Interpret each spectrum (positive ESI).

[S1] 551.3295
up to 5% | 89.0617, 133.0880, 233.0918, 393.1931, 421.1862 [C26H26FO4+], 450.2602, 451.2755, 452.2867, 477.2116, 478.2577, 495.2679 [C29H36FN2O4+ (loss of C4H8)], 496.2704, 549.3753
5 to 20% | 449.2583, 477.2536 [C29H34FN2O3+ (loss of C4H10O)], 549.3143
over 50% | 551.3295 [C33H44FN2O4+ precursor]
Annotation: Ion formula probably C33H44FN2O4+. This scan alone may not settle the call. (p = 0.73). Eluted at 8.4 min.
Ranked candidates for C33H43FN2O4 [M+H]+: Cc1nc2c(cc(C3CCC(C)(C)CC3)n2C)c(-c2cc(F)c3c(c2C)CCCO3)c1C(OC(C)(C)C)C(=O)O 27% | something else 73%

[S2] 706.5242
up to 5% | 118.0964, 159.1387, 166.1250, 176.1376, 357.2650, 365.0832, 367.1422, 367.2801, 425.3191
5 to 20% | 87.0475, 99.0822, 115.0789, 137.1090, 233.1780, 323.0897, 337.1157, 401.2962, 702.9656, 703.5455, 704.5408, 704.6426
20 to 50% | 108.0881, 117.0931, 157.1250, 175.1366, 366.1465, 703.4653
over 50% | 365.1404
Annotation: Small ions: 137.1090 C8H13N2+, 117.0931 C6H13O2+. Eluted at 9.1 min.

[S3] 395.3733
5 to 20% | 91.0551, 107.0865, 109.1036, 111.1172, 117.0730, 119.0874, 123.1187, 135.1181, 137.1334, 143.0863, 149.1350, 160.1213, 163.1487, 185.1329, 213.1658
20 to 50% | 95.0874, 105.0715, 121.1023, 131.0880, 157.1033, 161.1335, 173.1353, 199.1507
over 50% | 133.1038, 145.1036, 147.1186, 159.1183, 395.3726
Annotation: Small ions: 137.1334 C10H17+, 135.1181 C10H15+, 123.1187 C9H15+, 121.1023 C9H13+, 111.1172 C8H15+, 107.0865 C8H11+, 95.0874 C7H11+. Eluted at 9.2 min.

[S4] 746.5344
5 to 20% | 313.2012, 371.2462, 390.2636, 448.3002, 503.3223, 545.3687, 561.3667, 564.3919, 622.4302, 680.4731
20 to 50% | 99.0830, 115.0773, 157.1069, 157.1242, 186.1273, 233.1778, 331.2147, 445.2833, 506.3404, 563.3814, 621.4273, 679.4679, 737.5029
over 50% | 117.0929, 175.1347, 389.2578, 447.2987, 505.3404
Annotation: Small ions: 157.1242 C9H17O2+, 117.0929 C6H13O2+, 115.0773 C6H11O2+. Eluted at 9.4 min.

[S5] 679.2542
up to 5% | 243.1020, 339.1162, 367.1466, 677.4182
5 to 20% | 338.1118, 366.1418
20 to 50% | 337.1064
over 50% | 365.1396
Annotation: Ranked ion formulas (unconfirmed): C40H39O10+ (94% of fragment height). Eluted at 9.8 min.

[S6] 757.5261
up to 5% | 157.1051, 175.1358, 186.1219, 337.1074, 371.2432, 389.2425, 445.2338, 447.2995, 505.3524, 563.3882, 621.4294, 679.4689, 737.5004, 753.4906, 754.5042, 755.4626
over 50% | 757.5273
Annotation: Ion formula probably C42H75N2NaO6P+. This ion alone may not settle the call. Eluted at 9.3 min.

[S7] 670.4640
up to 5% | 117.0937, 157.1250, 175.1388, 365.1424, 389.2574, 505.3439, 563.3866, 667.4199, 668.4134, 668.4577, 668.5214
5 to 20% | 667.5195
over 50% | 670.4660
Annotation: Ion formula probably C38H65NNaO7+. This ion alone may not settle the call. Eluted at 8.7 min.

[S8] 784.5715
20 to 50% | 331.2122, 445.2476, 506.3519, 679.4614, 726.1743, 737.4895
over 50% | 115.0772 [C6H11O2+], 117.0908 [C6H13O2+], 175.1351, 186.1252, 337.1067, 389.2541 [C24H37O2S+], 447.3038, 505.3372, 563.3760, 621.4255, 738.5109
Annotation: Tentatively arachidonoyl monothiophosphatidylcholine, CCCCCC=CCC=CCC=CCC=CCCCC(=O)SC(COCCCCCCCCCCCCCCCC)COP(=O)(O)OCC[N+](C)(C)C or a related isomer (C44H83NO6PS, [M]+). This scan alone may not settle the call. (p = 0.63). Eluted at 9.6 min.
Ranked candidates for C44H83NO6PS [M]+: arachidonoyl monothiophosphatidylcholine, CCCCCC=CCC=CCC=CCC=CCCCC(=O)SC(COCCCCCCCCCCCCCCCC)COP(=O)(O)OCC[N+](C)(C)C 31% | something else 69%

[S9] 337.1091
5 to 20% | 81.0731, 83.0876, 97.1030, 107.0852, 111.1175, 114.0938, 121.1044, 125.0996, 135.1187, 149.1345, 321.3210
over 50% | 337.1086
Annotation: Ion formula probably C18H18NaO5+. This scan alone may not settle the call. Eluted at 9.2 min.

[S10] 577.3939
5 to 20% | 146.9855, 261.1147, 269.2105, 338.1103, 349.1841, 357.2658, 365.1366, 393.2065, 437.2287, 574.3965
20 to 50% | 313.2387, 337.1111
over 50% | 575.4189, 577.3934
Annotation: Ion formula probably C28H58NaO10+. Eluted at 9.0 min.

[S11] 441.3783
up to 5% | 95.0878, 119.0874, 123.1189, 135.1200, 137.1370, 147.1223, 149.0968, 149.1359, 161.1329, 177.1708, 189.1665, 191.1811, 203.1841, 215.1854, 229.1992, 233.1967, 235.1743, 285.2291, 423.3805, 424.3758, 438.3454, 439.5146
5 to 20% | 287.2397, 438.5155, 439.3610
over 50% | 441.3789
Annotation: Ion formula probably C30H49O2+. This scan alone may not settle the call. Eluted at 8.8 min.

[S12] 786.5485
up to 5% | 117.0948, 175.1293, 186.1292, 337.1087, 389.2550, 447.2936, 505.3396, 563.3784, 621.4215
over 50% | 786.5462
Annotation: Ion formula probably C44H78NNaO7P+. This ion alone may not settle the call. Eluted at 9.6 min.

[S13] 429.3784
up to 5% | 97.1022 [C7H13+], 121.1013 [C9H13+], 135.1200, 137.1335 [C10H17+], 159.1174 [C12H15+], 163.1135 [C11H15O+], 173.1346 [C13H17+], 177.1214, 177.1670, 229.1635
5 to 20% | 81.0724, 95.0869 [C7H11+], 109.1032 [C8H13+], 119.0869 [C9H11+], 123.1184 [C9H15+], 133.1019 [C10H13+], 147.1198, 149.1364, 157.1040, 161.0952 [C11H13O+], 175.1167, 185.1330 [C14H17+], 189.1328, 369.3215, 393.3606, 411.3656 [C29H47O+ (loss of H2O)], 412.3805
over 50% | 429.3766 [C29H49O2+ precursor]
Annotation: Ion formula C29H49O2+; adduct and structure open. This scan alone may not settle the call. (p = 0.92). Eluted at 9.3 min.

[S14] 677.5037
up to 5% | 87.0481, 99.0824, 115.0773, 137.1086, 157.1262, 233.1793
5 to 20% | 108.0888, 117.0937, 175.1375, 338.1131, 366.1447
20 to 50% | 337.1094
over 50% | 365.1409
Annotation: Ion formula probably C37H70N2NaO7+. This scan alone may not settle the call. Eluted at 9.0 min.

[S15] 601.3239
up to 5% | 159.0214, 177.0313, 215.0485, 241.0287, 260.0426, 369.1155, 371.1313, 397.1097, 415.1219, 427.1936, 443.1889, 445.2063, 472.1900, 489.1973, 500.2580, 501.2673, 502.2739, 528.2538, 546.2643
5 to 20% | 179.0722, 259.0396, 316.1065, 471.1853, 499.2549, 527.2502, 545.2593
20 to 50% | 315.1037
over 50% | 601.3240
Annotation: Mass differences fit C4H8 to 545.2593. Ranked ion formulas (unconfirmed): C30H49O12+ (94% of fragment height). Eluted at 8.2 min.

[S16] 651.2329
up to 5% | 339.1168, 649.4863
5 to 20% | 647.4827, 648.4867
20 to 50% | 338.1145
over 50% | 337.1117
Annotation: Ranked ion formulas (unconfirmed): C31H39O15+ (56% of fragment height). Eluted at 8.3 min.

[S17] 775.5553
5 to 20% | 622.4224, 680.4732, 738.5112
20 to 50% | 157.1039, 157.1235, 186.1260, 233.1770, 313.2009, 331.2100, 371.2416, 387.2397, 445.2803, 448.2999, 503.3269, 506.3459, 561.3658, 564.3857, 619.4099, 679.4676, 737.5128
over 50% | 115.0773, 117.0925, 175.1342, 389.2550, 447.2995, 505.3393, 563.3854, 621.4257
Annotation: Small ions: 115.0773 C6H11O2+. Eluted at 9.6 min.

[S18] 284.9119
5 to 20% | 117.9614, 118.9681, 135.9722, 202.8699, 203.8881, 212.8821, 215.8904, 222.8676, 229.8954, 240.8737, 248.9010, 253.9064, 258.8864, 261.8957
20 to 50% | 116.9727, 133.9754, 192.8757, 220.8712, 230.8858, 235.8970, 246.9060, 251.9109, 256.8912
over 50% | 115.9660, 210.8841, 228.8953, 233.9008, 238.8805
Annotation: Reads as inorganic or metal-containing ion. (p = 0.80). Eluted at 10.7 min.

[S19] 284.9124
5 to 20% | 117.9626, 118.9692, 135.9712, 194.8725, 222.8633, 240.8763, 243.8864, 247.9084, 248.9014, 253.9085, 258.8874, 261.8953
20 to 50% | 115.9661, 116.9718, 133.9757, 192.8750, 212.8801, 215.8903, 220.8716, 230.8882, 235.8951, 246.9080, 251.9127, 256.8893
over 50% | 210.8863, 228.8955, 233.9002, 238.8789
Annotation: Reads as inorganic or metal-containing ion. (p = 0.80). Eluted at 10.2 min.

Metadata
Source: Homo sapiens
Acquired on: maXis
Preparation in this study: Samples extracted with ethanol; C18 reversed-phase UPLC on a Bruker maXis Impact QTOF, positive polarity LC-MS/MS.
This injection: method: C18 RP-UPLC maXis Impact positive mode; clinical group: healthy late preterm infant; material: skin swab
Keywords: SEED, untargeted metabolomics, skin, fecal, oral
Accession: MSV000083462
